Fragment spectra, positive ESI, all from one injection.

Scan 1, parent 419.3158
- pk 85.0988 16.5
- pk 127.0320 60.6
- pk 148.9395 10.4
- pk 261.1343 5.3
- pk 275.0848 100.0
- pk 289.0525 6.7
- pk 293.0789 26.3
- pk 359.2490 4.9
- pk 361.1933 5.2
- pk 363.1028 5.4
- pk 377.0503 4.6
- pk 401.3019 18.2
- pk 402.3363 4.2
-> Best ion formula, uncertain: C26H43O4+. This scan alone may not settle the call. Much of the strong signal is not assigned to this ion. Retention 4895 s.

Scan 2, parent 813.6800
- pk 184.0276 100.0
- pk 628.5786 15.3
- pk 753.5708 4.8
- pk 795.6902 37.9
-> Best ion formula, uncertain: C47H94N2O6P+. Retention 4898 s.

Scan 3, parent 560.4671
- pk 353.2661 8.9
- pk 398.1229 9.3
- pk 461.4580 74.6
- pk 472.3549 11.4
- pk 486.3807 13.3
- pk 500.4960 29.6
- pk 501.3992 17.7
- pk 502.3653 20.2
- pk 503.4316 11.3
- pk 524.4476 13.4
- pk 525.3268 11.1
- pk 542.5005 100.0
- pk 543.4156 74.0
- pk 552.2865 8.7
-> Best ion formula, uncertain: C35H62NO4+. This scan alone may not settle the call. Retention 4900 s.

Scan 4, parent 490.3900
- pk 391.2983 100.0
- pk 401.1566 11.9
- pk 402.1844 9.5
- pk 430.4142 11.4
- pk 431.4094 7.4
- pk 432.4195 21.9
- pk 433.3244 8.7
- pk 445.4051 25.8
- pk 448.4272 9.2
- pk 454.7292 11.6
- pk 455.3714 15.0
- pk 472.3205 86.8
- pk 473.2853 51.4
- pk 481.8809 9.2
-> Best ion formula, uncertain: C30H52NO4+. This scan alone may not settle the call. Retention 4904 s.

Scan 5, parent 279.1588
- pk 95.0858 19.4 (C7H11+)
- pk 109.1013 22.9 (C8H13+)
- pk 116.9678 14.5
- pk 121.1015 23.9 (C9H13+)
- pk 123.0803 18.9 (C8H11O+)
- pk 123.1167 29.2 (C9H15+)
- pk 135.1169 17.4 (C10H15+)
- pk 137.0960 33.2 (C9H13O+)
- pk 149.0233 100.0 (C8H5O3+)
- pk 149.1326 16.4 (C11H17+)
- pk 151.1124 14.4 (C10H15O+)
- pk 243.2113 12.7
- pk 261.1774 18.2
- pk 261.2207 28.1
-> C16H23O4+; most likely C16H22O4 as [M+H]+. No structure assigned. Confidence 0.87. Retention 4905 s.
Candidates for C16H22O4 [M+H]+, with the chance of each: Dibutyl phthalate, CCCCOC(=O)c1ccccc1C(=O)OCCCC: 0.20; Diisobutyl phthalate, CC(C)COC(=O)c1ccccc1C(=O)OCC(C)C: 0.04; not listed: 0.76

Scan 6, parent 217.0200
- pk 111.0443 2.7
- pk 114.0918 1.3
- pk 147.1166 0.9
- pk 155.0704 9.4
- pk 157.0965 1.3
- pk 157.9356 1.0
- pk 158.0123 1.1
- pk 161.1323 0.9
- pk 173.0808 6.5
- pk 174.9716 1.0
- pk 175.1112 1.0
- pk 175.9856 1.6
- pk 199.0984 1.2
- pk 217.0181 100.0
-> No annotation. Retention 4908 s.

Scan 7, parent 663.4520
- pk 439.2027 14.6 (C26H32O4P+)
- pk 495.2658 100.0 (C30H40O4P+)
- pk 551.3279 63.6 (C34H48O4P+)
- pk 607.3911 14.8 (C38H56O4P+)
-> Likely Tris(2,4-di-tert-butylphenyl)phosphate, CC(C)(C)c1ccc(OP(=O)(Oc2ccc(C(C)(C)C)cc2C(C)(C)C)Oc2ccc(C(C)(C)C)cc2C(C)(C)C)c(C(C)(C)C)c1 (C42H63O4P, [M+H]+). Confidence 0.80. Retention 4923 s.
Candidates for C42H63O4P [M+H]+, with the chance of each: Tris(2,4-di-tert-butylphenyl)phosphate, CC(C)(C)c1ccc(OP(=O)(Oc2ccc(C(C)(C)C)cc2C(C)(C)C)Oc2ccc(C(C)(C)C)cc2C(C)(C)C)c(C(C)(C)C)c1: 0.80; tris(3,5-ditert-butylphenyl) phosphate, CC(C)(C)c1cc(OP(=O)(Oc2cc(C(C)(C)C)cc(C(C)(C)C)c2)Oc2cc(C(C)(C)C)cc(C(C)(C)C)c2)cc(C(C)(C)C)c1: 0.04; not listed: 0.16

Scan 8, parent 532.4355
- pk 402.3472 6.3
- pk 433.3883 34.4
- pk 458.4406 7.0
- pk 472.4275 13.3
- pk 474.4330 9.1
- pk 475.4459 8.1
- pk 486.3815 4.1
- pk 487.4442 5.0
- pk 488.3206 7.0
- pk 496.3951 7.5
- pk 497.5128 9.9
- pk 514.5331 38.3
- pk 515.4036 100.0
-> Best ion formula, uncertain: C33H58NO4+. Retention 4930 s.

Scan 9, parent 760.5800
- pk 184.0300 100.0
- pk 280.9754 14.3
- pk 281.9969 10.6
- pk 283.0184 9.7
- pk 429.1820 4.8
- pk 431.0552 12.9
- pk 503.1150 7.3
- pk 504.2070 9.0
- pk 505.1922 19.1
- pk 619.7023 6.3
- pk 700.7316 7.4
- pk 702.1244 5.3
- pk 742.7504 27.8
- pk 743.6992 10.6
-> Best ion formula, uncertain: C42H83NO8P+. This scan alone may not settle the call. Retention 4936 s.

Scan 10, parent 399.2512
- pk 95.0857 15.4 (C7H11+)
- pk 98.9843 48.5 (H4O4P+)
- pk 101.0599 35.5 (C5H9O2+)
- pk 101.0962 34.3 (C6H13O+)
- pk 111.0442 46.0 (C6H7O2+)
- pk 123.0417 27.1
- pk 125.0001 27.9 (C2H6O4P+)
- pk 129.0544 21.7 (C6H9O3+)
- pk 143.0104 49.8 (C2H8O5P+)
- pk 181.0834 17.3
- pk 195.0995 18.6
- pk 199.0728 100.0 (C6H16O5P+)
- pk 213.0549 24.0
- pk 267.1201 42.7
-> Likely Tri(butoxyethyl)phosphate, CCCCOCCOP(=O)(OCCOCCCC)OCCOCCCC or a close isomer (C18H39O7P, [M+H]+). Confidence 0.83. Retention 4938 s.
Candidates for C18H39O7P [M+H]+, with the chance of each: Tri(butoxyethyl)phosphate, CCCCOCCOP(=O)(OCCOCCCC)OCCOCCCC: 0.39; not listed: 0.61

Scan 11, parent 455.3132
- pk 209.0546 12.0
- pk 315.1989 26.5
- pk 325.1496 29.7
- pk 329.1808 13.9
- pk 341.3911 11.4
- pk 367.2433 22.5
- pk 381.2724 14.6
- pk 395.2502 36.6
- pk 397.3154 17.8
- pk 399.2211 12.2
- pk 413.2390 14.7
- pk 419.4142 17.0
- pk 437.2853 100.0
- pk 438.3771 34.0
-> Best ion formula, uncertain: C27H44NaO4+. This scan alone may not settle the call. Retention 4945 s.

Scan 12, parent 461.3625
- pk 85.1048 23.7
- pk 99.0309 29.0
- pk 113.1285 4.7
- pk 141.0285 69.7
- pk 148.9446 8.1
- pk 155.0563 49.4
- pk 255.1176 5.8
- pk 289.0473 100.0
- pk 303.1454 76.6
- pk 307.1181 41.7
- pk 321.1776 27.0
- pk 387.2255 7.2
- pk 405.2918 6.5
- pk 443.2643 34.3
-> The ion is C29H49O4+. This scan alone may not settle the call. Much of the strong signal is not assigned to this ion. Retention 4951 s.

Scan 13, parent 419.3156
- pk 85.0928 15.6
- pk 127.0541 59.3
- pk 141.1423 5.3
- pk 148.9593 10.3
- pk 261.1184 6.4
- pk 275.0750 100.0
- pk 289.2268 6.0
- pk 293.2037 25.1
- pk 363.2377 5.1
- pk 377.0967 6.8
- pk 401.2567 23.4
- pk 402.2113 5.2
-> Best ion formula, uncertain: C26H43O4+. This scan alone may not settle the call. Much of the strong signal is not assigned to this ion. Retention 4956 s.

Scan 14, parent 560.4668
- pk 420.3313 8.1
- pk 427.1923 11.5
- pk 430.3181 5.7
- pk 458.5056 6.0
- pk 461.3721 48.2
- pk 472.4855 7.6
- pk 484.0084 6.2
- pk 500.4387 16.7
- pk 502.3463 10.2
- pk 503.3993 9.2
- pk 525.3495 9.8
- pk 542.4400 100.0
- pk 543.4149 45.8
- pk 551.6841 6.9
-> Best ion formula, uncertain: C35H62NO4+. This scan alone may not settle the call. Much of the strong signal is not assigned to this ion. Retention 4961 s.

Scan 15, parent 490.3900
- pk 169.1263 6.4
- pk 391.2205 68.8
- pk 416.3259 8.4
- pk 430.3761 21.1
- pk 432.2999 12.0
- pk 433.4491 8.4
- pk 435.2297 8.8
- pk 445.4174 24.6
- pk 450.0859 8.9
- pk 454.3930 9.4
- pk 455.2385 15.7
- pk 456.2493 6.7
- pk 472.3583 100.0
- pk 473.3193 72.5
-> Best ion formula, uncertain: C30H52NO4+. This scan alone may not settle the call. Retention 4968 s.

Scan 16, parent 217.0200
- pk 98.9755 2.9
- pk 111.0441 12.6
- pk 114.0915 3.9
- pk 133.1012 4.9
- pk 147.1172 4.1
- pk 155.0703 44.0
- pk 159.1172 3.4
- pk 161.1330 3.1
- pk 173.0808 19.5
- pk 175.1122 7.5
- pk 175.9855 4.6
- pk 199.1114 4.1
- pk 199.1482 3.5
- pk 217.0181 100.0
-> Not annotated. Retention 4968 s.

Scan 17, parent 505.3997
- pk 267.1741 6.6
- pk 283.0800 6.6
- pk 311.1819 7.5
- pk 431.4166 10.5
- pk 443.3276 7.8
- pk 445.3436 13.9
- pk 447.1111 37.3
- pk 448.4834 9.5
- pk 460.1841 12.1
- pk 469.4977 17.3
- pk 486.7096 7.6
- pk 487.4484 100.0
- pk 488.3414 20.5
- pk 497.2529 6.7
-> Best ion formula, uncertain: C30H53N2O4+. This scan alone may not settle the call. Much of the strong signal is not assigned to this ion. Retention 4981 s.

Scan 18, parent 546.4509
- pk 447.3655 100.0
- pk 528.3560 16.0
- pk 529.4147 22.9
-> Best ion formula, uncertain: C34H60NO4+. This scan alone may not settle the call. Retention 4981 s.

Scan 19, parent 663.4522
- pk 439.2030 13.9 (C26H32O4P+)
- pk 495.2657 100.0 (C30H40O4P+)
- pk 551.3279 63.7 (C34H48O4P+)
- pk 607.3907 15.4 (C38H56O4P+)
-> Likely Tris(2,4-di-tert-butylphenyl)phosphate, CC(C)(C)c1ccc(OP(=O)(Oc2ccc(C(C)(C)C)cc2C(C)(C)C)Oc2ccc(C(C)(C)C)cc2C(C)(C)C)c(C(C)(C)C)c1 (C42H63O4P, [M+H]+). Confidence 0.80. Retention 4985 s.
Candidates for C42H63O4P [M+H]+, with the chance of each: Tris(2,4-di-tert-butylphenyl)phosphate, CC(C)(C)c1ccc(OP(=O)(Oc2ccc(C(C)(C)C)cc2C(C)(C)C)Oc2ccc(C(C)(C)C)cc2C(C)(C)C)c(C(C)(C)C)c1: 0.80; tris(3,5-ditert-butylphenyl) phosphate, CC(C)(C)c1cc(OP(=O)(Oc2cc(C(C)(C)C)cc(C(C)(C)C)c2)Oc2cc(C(C)(C)C)cc(C(C)(C)C)c2)cc(C(C)(C)C)c1: 0.04; not listed: 0.16

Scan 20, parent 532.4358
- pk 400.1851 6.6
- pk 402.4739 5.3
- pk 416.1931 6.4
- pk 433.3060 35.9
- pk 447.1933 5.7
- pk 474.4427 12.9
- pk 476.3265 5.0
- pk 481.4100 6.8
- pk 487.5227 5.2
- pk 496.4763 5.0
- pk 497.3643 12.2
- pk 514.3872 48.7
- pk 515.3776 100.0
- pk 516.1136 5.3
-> Best ion formula, uncertain: C33H58NO4+. This scan alone may not settle the call. Much of the strong signal is not assigned to this ion. Retention 4990 s.

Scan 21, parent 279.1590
- pk 95.0857 17.6 (C7H11+)
- pk 107.0858 14.3 (C8H11+)
- pk 109.1012 31.7 (C8H13+)
- pk 116.9678 15.6
- pk 121.1012 24.3 (C9H13+)
- pk 123.0806 20.5 (C8H11O+)
- pk 123.1169 24.5 (C9H15+)
- pk 135.1170 17.5 (C10H15+)
- pk 137.0961 29.7 (C9H13O+)
- pk 139.1116 14.8 (C9H15O+)
- pk 149.0232 100.0 (C8H5O3+)
- pk 243.2100 20.4
- pk 261.1762 15.0
- pk 261.2198 26.1
-> C16H23O4+; most likely C16H22O4 as [M+H]+. No structure assigned. Confidence 0.74. Retention 4991 s.
Candidates for C16H22O4 [M+H]+, with the chance of each: Dibutyl phthalate, CCCCOC(=O)c1ccccc1C(=O)OCCCC: 0.07; Octyl hydrogen phthalate, CCCCCCCCOC(=O)c1ccccc1C(=O)O: 0.03; not listed: 0.90

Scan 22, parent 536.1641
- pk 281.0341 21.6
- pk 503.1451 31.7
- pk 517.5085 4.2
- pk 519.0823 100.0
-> Likely siloxane background ion. This scan alone may not settle the call. Confidence 0.93. Retention 4996 s.

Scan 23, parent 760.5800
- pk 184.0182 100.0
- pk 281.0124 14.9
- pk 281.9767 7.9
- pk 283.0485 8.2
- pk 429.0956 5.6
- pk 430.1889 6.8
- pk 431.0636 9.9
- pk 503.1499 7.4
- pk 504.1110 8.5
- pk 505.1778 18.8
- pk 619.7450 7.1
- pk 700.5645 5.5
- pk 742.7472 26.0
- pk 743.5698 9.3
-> Best ion formula, uncertain: C42H83NO8P+. This scan alone may not settle the call. Much of the strong signal is not assigned to this ion. Retention 4997 s.

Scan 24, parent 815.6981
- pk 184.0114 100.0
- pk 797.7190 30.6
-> Best ion formula, uncertain: C47H96N2O6P+. Retention 5004 s.

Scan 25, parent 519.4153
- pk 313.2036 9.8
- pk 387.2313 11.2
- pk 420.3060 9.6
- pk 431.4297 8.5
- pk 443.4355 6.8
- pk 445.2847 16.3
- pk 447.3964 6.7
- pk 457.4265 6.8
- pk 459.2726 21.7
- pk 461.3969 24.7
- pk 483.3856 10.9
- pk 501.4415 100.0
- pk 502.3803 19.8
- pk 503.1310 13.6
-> Best ion formula, uncertain: C31H55N2O4+. This scan alone may not settle the call. Retention 5006 s.

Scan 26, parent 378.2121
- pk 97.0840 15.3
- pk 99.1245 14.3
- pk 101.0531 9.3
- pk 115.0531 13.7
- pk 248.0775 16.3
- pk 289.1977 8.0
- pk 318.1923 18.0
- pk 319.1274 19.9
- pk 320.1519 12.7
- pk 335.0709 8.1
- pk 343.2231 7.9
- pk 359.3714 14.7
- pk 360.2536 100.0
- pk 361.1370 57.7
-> Neutral losses: C2H4O2 to 318.1923. Retention 5010 s.

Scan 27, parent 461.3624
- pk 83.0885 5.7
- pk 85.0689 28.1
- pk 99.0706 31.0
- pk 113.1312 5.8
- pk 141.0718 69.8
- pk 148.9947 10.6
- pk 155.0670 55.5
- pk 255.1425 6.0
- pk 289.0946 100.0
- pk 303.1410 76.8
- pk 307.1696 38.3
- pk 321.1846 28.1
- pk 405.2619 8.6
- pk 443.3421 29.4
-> The ion is C29H49O4+. This scan alone may not settle the call. Much of the strong signal is not assigned to this ion. Retention 5012 s.

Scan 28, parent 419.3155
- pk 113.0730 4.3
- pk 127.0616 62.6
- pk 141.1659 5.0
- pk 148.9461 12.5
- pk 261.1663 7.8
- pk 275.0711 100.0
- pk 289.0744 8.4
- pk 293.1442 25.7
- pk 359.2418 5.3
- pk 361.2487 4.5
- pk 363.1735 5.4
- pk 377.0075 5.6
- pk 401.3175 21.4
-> Best ion formula, uncertain: C26H43O4+. This scan alone may not settle the call. Much of the strong signal is not assigned to this ion. Retention 5017 s.

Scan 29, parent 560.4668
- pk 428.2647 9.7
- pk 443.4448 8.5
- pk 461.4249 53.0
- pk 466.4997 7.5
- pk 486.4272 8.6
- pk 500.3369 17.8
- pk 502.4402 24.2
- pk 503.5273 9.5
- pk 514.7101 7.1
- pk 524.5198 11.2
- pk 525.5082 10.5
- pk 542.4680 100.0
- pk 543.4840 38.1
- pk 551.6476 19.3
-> Best ion formula, uncertain: C35H62NO4+. This scan alone may not settle the call. Retention 5023 s.

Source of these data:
Sample origin: Mus musculus
Acquired on: LTQ Orbitrap Velos
Material: lung
Method: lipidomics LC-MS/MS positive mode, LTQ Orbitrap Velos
Time: 4 days
Treatment: mock infection (PBS)
Data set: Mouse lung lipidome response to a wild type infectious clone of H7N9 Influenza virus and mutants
